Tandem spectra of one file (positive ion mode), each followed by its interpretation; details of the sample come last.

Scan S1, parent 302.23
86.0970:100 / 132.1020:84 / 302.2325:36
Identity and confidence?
Fragments with one fitting formula: 86.0970 C5H12N+. Retention 2.8 min.

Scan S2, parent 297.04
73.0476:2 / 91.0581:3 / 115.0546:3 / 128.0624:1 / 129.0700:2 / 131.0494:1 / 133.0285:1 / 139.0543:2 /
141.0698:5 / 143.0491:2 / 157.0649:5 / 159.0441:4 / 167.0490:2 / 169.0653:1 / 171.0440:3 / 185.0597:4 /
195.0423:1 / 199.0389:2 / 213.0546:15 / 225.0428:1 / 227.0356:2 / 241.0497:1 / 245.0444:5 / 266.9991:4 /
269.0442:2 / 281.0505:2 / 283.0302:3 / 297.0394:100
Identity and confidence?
Fragments with one fitting formula: 143.0491 C10H7O+. Retention 2.9 min.

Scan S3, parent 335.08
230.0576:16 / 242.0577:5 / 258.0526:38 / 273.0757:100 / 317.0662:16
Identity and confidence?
No annotation. Retention 2.9 min.

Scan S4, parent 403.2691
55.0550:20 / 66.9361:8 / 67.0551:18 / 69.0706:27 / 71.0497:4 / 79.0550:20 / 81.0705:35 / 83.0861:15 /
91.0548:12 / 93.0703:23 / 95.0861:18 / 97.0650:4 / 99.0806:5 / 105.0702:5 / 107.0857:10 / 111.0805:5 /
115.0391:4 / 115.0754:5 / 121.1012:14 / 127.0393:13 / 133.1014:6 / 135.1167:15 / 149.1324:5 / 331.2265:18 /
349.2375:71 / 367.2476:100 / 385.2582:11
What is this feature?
Fragments with one fitting formula: 135.1167 C10H15+, 133.1014 C10H13+, 127.0393 C6H7O3+, 121.1012 C9H13+, 115.0754 C6H11O2+, 107.0857 C8H11+, 105.0702 C8H9+, 99.0806 C6H11O+, 95.0861 C7H11+, 93.0703 C7H9+, 91.0548 C7H7+, 83.0861 C6H11+. Retention 3.0 min.

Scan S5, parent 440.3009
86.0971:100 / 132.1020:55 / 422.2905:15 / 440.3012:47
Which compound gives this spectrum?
Fragments with one fitting formula: 132.1020 C6H14NO2+. Retention 3.0 min.

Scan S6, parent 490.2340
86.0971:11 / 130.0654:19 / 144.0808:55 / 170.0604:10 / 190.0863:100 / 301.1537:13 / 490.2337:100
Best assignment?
Fragments with one fitting formula: 144.0808 C10H10N+, 130.0654 C9H8N+. Retention 3.0 min.

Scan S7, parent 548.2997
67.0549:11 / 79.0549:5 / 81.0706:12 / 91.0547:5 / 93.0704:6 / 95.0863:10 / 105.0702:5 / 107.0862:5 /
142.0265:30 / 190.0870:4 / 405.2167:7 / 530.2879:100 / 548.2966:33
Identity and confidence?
Fragments with one fitting formula: 93.0704 C7H9+. Retention 3.0 min.

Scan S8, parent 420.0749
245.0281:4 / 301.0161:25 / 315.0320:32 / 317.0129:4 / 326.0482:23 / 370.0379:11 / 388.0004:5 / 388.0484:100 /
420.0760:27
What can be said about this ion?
Unknown. Retention 3.0 min.

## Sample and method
Organism: Penicillium glabrum
Mass spectrometer: Q Exactive Plus
Preparation in this study: Fungal cultures extracted; UHPLC-HRMS with data-dependent MS2 on a Q Exactive Plus, C18 column.
Study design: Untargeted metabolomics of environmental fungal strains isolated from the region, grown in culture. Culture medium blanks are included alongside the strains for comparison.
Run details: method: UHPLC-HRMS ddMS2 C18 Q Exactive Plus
Title: environmental fungi dataset 01
